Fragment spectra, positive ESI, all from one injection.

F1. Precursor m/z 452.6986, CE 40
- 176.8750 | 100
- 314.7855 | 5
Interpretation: Likely inorganic or metal-containing ion. tR 16.4 min.

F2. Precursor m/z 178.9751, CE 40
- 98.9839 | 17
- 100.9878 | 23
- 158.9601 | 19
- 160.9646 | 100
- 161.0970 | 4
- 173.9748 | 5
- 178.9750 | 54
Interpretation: Likely inorganic or metal-containing ion. The spectrum may be mixed. tR 16.4 min.

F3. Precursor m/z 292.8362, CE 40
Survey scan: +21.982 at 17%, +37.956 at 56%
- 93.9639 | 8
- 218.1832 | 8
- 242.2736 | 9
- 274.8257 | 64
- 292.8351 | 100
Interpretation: Likely inorganic or metal-containing ion. tR 16.4 min.

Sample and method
Instrument: Thermo Q Exactive HF-X Orbitrap
Sample: run type: pooled QC; method: data-dependent MS/MS, positive mode; chromatography: HILIC; SeQuant ZIC- pHILIC (150 x 2.1mm,5um); material: Brain
Data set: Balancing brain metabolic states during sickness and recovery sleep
